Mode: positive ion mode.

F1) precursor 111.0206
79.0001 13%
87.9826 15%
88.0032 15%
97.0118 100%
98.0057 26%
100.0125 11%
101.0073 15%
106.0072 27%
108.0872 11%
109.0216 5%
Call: Ion formula probably C2H8O3P+. This scan alone may not settle the call. Much of the strong signal is not assigned to this ion. It comes off at 13.9 min.

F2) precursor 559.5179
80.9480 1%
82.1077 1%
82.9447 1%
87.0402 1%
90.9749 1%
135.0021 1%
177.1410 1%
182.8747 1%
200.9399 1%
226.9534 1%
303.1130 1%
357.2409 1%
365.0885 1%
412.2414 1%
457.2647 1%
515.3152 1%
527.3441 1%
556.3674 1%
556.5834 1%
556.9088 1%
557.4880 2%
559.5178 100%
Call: The ion is C34H68N2NaO2+. Another ion of the same compound would help confirm this. It comes off at 14.2 min.

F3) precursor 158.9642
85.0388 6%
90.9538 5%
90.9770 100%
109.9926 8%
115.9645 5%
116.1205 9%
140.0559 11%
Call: Probably not a sample metabolite as such: salt cluster ion, C2H2O4Na3+. This scan alone may not settle the call. (p = 0.92). It comes off at 14.4 min.

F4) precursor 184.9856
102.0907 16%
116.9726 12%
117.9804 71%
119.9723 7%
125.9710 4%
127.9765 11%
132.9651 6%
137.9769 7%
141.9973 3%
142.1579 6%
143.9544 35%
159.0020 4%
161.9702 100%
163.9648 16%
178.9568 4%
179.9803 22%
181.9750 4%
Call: Likely inorganic or metal-containing ion. (p = 0.80). It comes off at 14.1 min.

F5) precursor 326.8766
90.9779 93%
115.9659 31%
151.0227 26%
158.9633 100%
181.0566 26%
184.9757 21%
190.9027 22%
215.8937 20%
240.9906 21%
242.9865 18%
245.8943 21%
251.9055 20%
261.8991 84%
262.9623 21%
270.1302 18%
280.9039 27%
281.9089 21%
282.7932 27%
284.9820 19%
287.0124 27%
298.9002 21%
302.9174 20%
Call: Likely inorganic or metal-containing ion. This scan alone may not settle the call. (p = 0.77). It comes off at 14.0 min.

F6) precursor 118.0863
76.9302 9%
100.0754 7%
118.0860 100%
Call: The ion is C5H12NO2+. This scan alone may not settle the call. It comes off at 14.1 min.

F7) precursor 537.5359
281.2957 16% C18H37N2+
282.2784 100% C18H36NO+
283.2838 17%
299.3070 15% C18H39N2O+
300.3110 4%
537.5363 48% C34H69N2O2+ precursor
Call: Tentatively N-[2-(hexadecanoylamino)ethyl]hexadecanamide, CCCCCCCCCCCCCCCC(=O)NCCNC(=O)CCCCCCCCCCCCCCC or a related isomer (C34H68N2O2, [M+H]+). Likely class: Fatty Acyls. (p = 0.51). It comes off at 14.2 min.
Candidates for C34H68N2O2 [M+H]+, with the chance of each: N-[2-(hexadecanoylamino)ethyl]hexadecanamide, CCCCCCCCCCCCCCCC(=O)NCCNC(=O)CCCCCCCCCCCCCCC, p=39%; other, p=61%

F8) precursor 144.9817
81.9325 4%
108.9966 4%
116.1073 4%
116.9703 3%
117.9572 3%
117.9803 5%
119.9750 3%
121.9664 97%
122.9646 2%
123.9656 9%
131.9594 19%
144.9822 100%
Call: Likely inorganic or metal-containing ion. (p = 0.80). It comes off at 14.0 min.

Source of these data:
Acquired on: maXis
Run details: run type: blank
Data set: CalTech murine model autism study
Keywords: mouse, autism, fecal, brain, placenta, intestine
